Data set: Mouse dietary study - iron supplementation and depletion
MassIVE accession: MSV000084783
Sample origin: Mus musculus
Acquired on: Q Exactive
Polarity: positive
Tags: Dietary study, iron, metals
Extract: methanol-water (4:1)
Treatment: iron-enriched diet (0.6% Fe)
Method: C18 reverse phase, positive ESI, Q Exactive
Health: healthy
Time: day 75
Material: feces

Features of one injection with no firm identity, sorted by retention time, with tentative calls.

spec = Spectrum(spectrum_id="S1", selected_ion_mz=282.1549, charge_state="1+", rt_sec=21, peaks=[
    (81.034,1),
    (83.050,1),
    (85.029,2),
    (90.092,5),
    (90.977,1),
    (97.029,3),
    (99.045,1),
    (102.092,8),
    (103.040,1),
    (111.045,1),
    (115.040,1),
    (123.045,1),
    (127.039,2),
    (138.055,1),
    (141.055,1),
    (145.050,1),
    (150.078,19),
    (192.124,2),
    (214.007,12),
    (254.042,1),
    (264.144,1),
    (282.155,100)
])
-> Tentative composition C11H24NO7+. Another ion of the same compound would help confirm this.

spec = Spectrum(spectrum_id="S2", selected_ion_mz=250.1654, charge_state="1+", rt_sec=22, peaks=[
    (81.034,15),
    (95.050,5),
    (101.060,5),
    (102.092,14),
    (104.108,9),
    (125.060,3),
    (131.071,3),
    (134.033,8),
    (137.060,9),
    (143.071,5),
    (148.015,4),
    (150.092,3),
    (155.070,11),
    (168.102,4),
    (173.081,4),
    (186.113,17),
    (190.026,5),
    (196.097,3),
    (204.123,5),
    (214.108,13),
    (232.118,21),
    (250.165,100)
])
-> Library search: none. No confident formula. Neutral losses: C2H6O to 204.123, C6H10O4 to 104.108. Low-mass fragments fit 131.071 C6H11O3+, 104.108 C5H14NO+, 102.092 C5H12NO+, 101.060 C5H9O2+. Often a marker: 104.108 (choline); isomers are possible.

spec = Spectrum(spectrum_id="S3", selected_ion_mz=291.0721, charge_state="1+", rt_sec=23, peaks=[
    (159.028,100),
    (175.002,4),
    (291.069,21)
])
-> Likely Inosine, O=c1nc[nH]c2c1ncn2C1OC(CO)C(O)C1O (C10H12N4O5, [M+Na]+). Confidence 0.78.
Peaks: 291.069: precursor; 159.028: C5H4N4NaO+
Chance of each structure for C10H12N4O5 [M+Na]+: Inosine, O=c1nc[nH]c2c1ncn2C1OC(CO)C(O)C1O, p=78%; O=C1N=CN=C2C1C=NN2C1OC(CO)C(O)C1O, p=4%; none of these, p=18%

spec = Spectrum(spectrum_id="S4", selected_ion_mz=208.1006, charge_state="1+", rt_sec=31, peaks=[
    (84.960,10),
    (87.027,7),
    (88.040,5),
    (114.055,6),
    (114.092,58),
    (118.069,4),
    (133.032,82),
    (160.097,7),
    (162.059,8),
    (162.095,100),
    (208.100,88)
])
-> Tentatively 2-(3-hydroxypropylamino)-4-methylsulfanylbutanoic acid, CSCCC(NCCCO)C(=O)O (C8H17NO3S, [M+H]+). Confidence 0.61.
Peaks: 208.100: precursor; 162.095: C7H16NOS+ (CH2O2 lost); 162.059: C6H12NO2S+ (C2H6O lost); 160.097: C7H14NO3+ (CH4S lost); 133.032: C5H9O2S+ (C3H9NO lost); 118.069: C5H12NS+ (C3H6O3 lost); 114.092: C6H12NO+ (C2H6O2S lost); 114.055: C5H8NO2+ (C3H10OS lost); 88.040: C3H6NO2+; 87.027: C4H7S+
Chance of each structure for C8H17NO3S [M+H]+: 2-(3-hydroxypropylamino)-4-methylsulfanylbutanoic acid, CSCCC(NCCCO)C(=O)O, p=61%; CSCCC(NC(C)CO)C(=O)O, p=20%; none of these, p=19%

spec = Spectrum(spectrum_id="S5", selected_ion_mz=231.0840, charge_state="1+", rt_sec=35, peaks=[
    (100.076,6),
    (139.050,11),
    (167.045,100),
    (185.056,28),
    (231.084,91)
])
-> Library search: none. No confident formula. Low-mass fragments fit 139.050 C6H7N2O2+, 100.076 C5H10NO+.

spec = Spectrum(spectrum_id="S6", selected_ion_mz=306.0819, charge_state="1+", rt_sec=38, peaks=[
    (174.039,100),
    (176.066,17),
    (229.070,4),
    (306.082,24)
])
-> Tentatively Guanosine, Nc1nc2c(ncn2C2OC(CO)C(O)C2O)c(=O)[nH]1 or a related isomer (C10H13N5O5, [M+Na]+). Confidence 0.52.
Peaks: 306.082: precursor; 229.070: C9H10N4NaO2+ (CH3NO3 lost); 174.039: C5H5N5NaO+
Chance of each structure for C10H13N5O5 [M+Na]+: Guanosine, Nc1nc2c(ncn2C2OC(CO)C(O)C2O)c(=O)[nH]1, p=28%; none of these, p=72%

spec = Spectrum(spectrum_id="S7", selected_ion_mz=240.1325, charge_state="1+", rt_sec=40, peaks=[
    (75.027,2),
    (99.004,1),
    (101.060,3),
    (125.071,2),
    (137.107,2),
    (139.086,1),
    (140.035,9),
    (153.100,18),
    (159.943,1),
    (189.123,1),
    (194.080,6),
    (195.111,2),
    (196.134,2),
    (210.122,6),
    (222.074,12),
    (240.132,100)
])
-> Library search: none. No confident formula. Neutral losses: CH2O to 210.122. Low-mass fragments fit 137.107 C8H13N2+, 101.060 C5H9O2+.

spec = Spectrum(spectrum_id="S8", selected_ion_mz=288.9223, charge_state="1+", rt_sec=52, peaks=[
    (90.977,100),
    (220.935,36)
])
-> Likely inorganic or metal-containing ion. Confidence 0.80.

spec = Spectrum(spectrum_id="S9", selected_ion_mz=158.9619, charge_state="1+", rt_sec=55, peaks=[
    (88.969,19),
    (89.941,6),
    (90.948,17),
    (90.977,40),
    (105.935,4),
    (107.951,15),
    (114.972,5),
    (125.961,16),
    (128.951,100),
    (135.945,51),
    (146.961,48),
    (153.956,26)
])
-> Likely inorganic or metal-containing ion. Confidence 0.80.

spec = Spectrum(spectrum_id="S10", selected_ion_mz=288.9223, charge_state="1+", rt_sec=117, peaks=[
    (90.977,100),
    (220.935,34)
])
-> Likely inorganic or metal-containing ion. This scan alone may not settle the call. Confidence 0.76.

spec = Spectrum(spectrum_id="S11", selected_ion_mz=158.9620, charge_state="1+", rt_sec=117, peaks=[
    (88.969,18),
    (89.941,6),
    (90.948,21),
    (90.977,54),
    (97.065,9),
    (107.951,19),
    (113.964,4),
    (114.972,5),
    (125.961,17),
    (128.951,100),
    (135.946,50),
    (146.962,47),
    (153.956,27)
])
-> Likely inorganic or metal-containing ion. Confidence 0.80.

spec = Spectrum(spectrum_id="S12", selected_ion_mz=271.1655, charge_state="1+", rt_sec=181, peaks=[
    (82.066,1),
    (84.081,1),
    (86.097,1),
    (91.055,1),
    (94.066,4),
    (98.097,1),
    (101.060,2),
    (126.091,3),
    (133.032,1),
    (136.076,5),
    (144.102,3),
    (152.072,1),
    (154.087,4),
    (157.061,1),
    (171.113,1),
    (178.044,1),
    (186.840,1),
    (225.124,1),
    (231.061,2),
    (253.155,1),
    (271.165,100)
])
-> Tentative composition C13H23N2O4+. This scan alone may not settle the call. Confidence 0.78.
Peaks: 271.165: precursor; 253.155: C13H21N2O3+ (H2O lost); 225.124: C11H17N2O3+ (C2H6O lost); 171.113: C8H15N2O2+; 157.061: C6H9N2O3+; 154.087: C8H12NO2+; 152.072: C8H10NO2+; 144.102: C7H14NO2+; 136.076: C8H10NO+; 126.091: C7H12NO+; 101.060: C5H9O2+; 98.097: C6H12N+; 94.066: C6H8N+; 91.055: C7H7+; 86.097: C5H12N+; 84.081: C5H10N+; 82.066: C5H8N+

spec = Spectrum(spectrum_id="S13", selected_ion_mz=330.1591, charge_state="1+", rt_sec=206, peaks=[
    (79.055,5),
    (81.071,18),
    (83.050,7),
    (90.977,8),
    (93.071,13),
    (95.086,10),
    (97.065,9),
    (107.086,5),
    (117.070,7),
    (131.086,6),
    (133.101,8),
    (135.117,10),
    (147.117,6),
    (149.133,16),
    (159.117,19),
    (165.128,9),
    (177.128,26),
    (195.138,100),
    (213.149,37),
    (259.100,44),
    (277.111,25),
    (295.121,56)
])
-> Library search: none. No confident formula. Low-mass fragments fit 159.117 C12H15+, 149.133 C11H17+, 147.117 C11H15+, 135.117 C10H15+, 133.101 C10H13+, 131.086 C10H11+, 117.070 C9H9+, 97.065 C6H9O+, 95.086 C7H11+, 93.071 C7H9+, 83.050 C5H7O+, 81.071 C6H9+, 79.055 C6H7+.

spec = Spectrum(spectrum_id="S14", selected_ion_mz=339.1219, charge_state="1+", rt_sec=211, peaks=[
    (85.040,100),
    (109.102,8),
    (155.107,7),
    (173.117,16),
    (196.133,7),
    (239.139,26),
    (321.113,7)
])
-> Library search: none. Candidate ion formulas, none certain: C12H23N2O7S+, score 0.76. Top candidate: [M+H]+ of C12H22N2O7S. Under C12H23N2O7S+: fragment formulas: 321.113 C12H21N2O6S+, 239.139 C12H19N2O3+, 196.133 C11H18NO2+, 173.117 C9H17O3+, 155.107 C9H15O2+, 109.102 C8H13+, 85.040 C3H5N2O+.

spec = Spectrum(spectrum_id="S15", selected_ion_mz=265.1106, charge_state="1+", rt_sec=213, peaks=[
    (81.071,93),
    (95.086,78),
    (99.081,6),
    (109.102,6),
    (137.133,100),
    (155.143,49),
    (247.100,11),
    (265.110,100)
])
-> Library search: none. Candidate ion formulas, none certain: C11H21O5S+, score 0.75; C14H18ClN2O+, score 0.23. Top candidate: [M+H]+ of C11H20O5S. Under C11H21O5S+: peaks explained: 247.100 C11H19O4S+, 155.143 C10H19O+, 137.133 C10H17+, 109.102 C8H13+, 99.081 C6H11O+, 95.086 C7H11+, 81.071 C6H9+. Neutral losses: H2O to 247.100.

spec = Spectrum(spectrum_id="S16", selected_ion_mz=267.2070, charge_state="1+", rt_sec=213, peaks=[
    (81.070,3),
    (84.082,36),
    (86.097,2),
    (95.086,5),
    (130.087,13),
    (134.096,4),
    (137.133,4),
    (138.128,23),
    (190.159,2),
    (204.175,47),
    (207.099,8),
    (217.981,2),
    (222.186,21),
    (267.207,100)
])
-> Tentatively 2-amino-6-(2-pentylpyrrol-1-yl)hexanoic acid, CCCCCc1cccn1CCCCC(N)C(=O)O (C15H26N2O2, [M+H]+). Confidence 0.63.
Peaks: 267.207: precursor; 222.186: C14H24NO+ (CH3NO lost); 204.175: C14H22N+ (CH5NO2 lost); 190.159: C13H20N+ (C2H7NO2 lost); 138.128: C9H16N+; 137.133: C10H17+; 134.096: C9H12N+; 130.087: C6H12NO2+; 95.086: C7H11+; 86.097: C5H12N+; 84.082: C5H10N+; 81.070: C6H9+
Chance of each structure for C15H26N2O2 [M+H]+: 2-amino-6-(2-pentylpyrrol-1-yl)hexanoic acid, CCCCCc1cccn1CCCCC(N)C(=O)O, p=63%; CCCC=CCC=CC=NCCCCC(N)C(=O)O (in silico), p=3%; none of these, p=34%

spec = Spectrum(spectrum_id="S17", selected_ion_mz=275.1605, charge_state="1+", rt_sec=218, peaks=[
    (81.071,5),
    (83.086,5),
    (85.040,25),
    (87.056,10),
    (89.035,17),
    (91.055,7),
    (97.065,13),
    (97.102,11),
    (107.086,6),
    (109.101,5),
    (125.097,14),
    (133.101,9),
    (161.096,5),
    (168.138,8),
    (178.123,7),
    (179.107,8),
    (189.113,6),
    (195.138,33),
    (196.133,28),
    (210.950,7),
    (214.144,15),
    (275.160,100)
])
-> Tentative composition C12H23N2O5+. Confidence 0.54.
Peaks: 275.160: precursor; 214.144: C11H20NO3+ (CH3NO2 lost); 196.133: C11H18NO2+ (CH5NO3 lost); 189.113: C9H17O4+ (C3H6N2O lost); 179.107: C11H15O2+ (CH8N2O3 lost); 178.123: C11H16NO+ (CH7NO4 lost); 168.138: C10H18NO+; 161.096: C11H13O+; 133.101: C10H13+; 125.097: C8H13O+; 109.101: C8H13+; 107.086: C8H11+; 97.102: C7H13+; 97.065: C6H9O+; 91.055: C7H7+; 89.035: C2H5N2O2+; 87.056: C3H7N2O+; 85.040: C3H5N2O+; 83.086: C6H11+; 81.071: C6H9+

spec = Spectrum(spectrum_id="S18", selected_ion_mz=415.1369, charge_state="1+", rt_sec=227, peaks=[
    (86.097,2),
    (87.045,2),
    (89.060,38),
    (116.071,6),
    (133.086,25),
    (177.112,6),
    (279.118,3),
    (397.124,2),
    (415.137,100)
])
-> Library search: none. No confident formula. Low-mass fragments fit 116.071 C5H10NO2+, 89.060 C4H9O2+, 87.045 C4H7O2+, 86.097 C5H12N+. Often a marker: 89.060 (polyethylene glycol unit); isomers are possible.

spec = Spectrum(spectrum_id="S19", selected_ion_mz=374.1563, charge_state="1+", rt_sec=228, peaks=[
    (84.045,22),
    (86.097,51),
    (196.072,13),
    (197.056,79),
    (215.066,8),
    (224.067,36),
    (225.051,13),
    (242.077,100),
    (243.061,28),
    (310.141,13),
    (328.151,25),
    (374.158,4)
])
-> C15H24N3O8+; most likely C15H23N3O8 as [M+H]+. No structure assigned. Confidence 0.83.
Peaks: 374.158: precursor; 328.151: C14H22N3O6+ (CH2O2 lost); 310.141: C14H20N3O5+ (CH2O2 + H2O lost); 243.061: C9H11N2O6+; 242.077: C9H12N3O5+; 225.051: C9H9N2O5+; 224.067: C9H10N3O4+; 215.066: C8H11N2O5+; 197.056: C8H9N2O4+; 196.072: C8H10N3O3+; 86.097: C5H12N+; 84.045: C4H6NO+

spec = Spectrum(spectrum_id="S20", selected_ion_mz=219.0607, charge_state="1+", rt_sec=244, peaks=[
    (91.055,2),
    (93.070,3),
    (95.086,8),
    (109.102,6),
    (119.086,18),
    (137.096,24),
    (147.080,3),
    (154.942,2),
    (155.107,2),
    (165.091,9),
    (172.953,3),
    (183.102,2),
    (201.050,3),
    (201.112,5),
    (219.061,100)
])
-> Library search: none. No confident formula. Neutral losses: H2O to 201.050. Low-mass fragments fit 119.086 C9H11+, 93.070 C7H9+, 91.055 C7H7+.

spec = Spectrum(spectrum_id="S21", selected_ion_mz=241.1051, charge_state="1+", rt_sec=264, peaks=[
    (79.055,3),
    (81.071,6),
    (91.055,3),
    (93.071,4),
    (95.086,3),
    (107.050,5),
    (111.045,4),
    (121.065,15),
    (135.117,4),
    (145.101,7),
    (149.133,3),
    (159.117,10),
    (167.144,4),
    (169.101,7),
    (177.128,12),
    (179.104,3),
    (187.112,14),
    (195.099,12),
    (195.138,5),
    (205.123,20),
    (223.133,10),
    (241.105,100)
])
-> Composition C10H18NaO5+; not identified further. Another ion of the same compound would help confirm this.

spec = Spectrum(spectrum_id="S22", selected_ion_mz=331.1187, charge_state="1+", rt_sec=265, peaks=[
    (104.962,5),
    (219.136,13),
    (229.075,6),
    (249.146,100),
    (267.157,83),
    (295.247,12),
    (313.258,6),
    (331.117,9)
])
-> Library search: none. Candidate ion formulas, none certain: C13H24NaO6S+, score 0.26.
